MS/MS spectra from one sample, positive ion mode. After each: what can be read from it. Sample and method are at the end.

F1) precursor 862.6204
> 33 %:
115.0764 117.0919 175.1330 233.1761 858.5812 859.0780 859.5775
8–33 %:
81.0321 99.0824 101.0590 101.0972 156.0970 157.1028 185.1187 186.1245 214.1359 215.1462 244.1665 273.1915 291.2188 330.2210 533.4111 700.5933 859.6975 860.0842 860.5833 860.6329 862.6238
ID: Ion formula probably C46H88NO13+. A better scan would help confirm this. Much of the strong signal is not assigned to this ion. RT = 578 s

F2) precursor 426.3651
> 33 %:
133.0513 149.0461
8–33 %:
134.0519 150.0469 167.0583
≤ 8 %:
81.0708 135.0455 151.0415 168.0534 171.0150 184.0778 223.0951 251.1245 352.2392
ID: Likely siloxane background ion. Estimated probability 0.95. RT = 549 s

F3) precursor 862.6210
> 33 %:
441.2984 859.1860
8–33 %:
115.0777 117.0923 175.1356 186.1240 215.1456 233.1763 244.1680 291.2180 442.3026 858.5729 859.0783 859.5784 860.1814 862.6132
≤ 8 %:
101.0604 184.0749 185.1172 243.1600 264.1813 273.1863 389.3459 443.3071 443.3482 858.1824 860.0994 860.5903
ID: Tentatively the lipid Hex2Cer 34:1;O2 (C46H87NO13, [M+H]+). A better scan would help confirm this. Estimated probability 0.56. RT = 566 s.
Peak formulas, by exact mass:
m/z 443.3482 C29H47O3+
m/z 441.2984 C28H41O4+
m/z 291.2180 C15H31O5+
m/z 273.1863 C18H25O2+
m/z 264.1813 C12H26NO5+
m/z 244.1680 C16H22NO+
m/z 243.1600 C13H23O4+
m/z 233.1763 C12H25O4+
m/z 185.1172 C10H17O3+
m/z 184.0749 C12H10NO+
m/z 117.0923 C6H13O2+
m/z 101.0604 C5H9O2+

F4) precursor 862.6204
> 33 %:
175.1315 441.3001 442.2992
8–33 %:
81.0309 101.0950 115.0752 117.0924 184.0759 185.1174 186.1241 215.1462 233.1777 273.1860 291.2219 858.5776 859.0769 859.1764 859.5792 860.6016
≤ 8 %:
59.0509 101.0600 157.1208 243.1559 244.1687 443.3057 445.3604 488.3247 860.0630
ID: Likely formula C46H87NO13 ([M+H]+, ion C46H88NO13+). A better scan would help confirm this. Estimated probability 0.72. RT = 560 s.
Peak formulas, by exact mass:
m/z 488.3247 C25H46NO8+
m/z 441.3001 C28H41O4+
m/z 273.1860 C18H25O2+
m/z 244.1687 C16H22NO+
m/z 185.1174 C10H17O3+
m/z 184.0759 C12H10NO+
m/z 175.1315 C9H19O3+
m/z 157.1208 C9H17O2+
m/z 117.0924 C6H13O2+
m/z 115.0752 C6H11O2+
m/z 101.0950 C6H13O+
m/z 101.0600 C5H9O2+
m/z 59.0509 C3H7O+

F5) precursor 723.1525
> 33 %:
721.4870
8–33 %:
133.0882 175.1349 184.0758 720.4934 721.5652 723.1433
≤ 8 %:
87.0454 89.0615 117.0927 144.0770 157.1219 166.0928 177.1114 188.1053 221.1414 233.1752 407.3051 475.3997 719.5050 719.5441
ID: Ion formula probably C30H36KO18+. This ion alone may not settle the call. RT = 559 s

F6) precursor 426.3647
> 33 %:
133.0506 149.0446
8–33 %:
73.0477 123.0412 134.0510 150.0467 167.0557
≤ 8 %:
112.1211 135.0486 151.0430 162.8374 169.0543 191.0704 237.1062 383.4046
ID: Likely siloxane background ion. Estimated probability 0.95. RT = 613 s

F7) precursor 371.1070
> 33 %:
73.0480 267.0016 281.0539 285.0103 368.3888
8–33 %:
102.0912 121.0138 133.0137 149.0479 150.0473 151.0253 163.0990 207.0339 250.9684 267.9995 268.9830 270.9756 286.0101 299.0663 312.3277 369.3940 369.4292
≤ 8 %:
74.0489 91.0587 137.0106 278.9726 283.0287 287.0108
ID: Likely siloxane background ion. Estimated probability 0.95. RT = 559 s

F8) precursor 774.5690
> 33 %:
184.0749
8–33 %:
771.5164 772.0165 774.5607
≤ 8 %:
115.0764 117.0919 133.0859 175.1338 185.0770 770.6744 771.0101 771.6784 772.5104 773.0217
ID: Ion formula probably C42H81NO9P+. Estimated probability 0.58. RT = 550 s.
Peak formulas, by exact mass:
m/z 774.5607 C42H81NO9P+ precursor
m/z 175.1338 C9H19O3+
m/z 117.0919 C6H13O2+

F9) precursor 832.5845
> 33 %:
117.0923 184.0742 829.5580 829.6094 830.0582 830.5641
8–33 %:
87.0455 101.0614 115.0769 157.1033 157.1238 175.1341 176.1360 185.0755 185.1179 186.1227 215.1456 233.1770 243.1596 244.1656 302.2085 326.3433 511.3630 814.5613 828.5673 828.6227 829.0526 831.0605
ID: Ion formula probably C48H83NO8P+. RT = 570 s

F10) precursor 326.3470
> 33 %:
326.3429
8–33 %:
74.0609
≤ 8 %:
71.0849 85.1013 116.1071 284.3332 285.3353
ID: Ion formula probably C21H44NO+. Estimated probability 0.72. RT = 568 s.
Peak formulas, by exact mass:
m/z 326.3429 C21H44NO+ precursor
m/z 284.3332 C19H42N+
m/z 116.1071 C6H14NO+
m/z 85.1013 C6H13+
m/z 74.0609 C3H8NO+
m/z 71.0849 C5H11+

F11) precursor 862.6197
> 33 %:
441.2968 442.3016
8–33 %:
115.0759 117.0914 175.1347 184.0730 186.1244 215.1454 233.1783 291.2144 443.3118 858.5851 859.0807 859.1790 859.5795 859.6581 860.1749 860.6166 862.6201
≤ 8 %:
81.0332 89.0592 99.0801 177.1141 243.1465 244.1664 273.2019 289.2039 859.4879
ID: Likely formula C46H87NO13 ([M+H]+, ion C46H88NO13+). A better scan would help confirm this. Estimated probability 0.73. RT = 563 s.
Peak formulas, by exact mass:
m/z 862.6201 C46H88NO13+ precursor
m/z 443.3118 C28H43O4+
m/z 441.2968 C28H41O4+
m/z 291.2144 C15H31O5+
m/z 215.1454 C15H19O+
m/z 117.0914 C6H13O2+
m/z 115.0759 C6H11O2+
m/z 99.0801 C6H11O+
m/z 81.0332 C5H5O+

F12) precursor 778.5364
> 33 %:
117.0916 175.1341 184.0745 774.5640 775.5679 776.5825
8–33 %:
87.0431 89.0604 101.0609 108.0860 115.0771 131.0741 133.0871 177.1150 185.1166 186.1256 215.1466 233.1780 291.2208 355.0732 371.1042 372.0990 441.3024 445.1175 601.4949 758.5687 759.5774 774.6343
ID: Likely the lipid PC 36:6 (C44H76NO8P, [M+H]+). Estimated probability 0.74. RT = 562 s.
Peak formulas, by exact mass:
m/z 185.1166 C10H17O3+
m/z 175.1341 C9H19O3+
m/z 117.0916 C6H13O2+
m/z 115.0771 C6H11O2+
m/z 101.0609 C5H9O2+
m/z 87.0431 C4H7O2+

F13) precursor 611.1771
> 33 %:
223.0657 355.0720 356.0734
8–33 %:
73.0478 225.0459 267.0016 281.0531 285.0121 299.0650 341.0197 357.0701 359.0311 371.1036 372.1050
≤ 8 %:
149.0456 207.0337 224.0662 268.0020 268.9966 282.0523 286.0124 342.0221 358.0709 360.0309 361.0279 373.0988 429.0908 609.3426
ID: Likely siloxane background ion. Estimated probability 0.95. RT = 530 s

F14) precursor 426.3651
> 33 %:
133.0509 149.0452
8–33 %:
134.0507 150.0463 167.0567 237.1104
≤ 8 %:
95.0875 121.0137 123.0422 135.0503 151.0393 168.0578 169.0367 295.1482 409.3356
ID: Likely siloxane background ion. Estimated probability 0.95. RT = 581 s

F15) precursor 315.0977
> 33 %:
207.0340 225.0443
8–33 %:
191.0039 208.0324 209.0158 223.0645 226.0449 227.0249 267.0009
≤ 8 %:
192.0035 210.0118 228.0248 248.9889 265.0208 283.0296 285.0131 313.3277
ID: Likely siloxane background ion. Estimated probability 0.95. RT = 558 s

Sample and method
Mass spectrometer: maXis
Study design: Stool and serum metabolomes of patients with inflammatory bowel disease (Crohn's disease, ulcerative colitis) and healthy controls were profiled by untargeted LC-MS/MS. The design compares disease groups and sample types to find molecular signatures of Crohn's disease location and severity.
Run details: run type: blank
Project: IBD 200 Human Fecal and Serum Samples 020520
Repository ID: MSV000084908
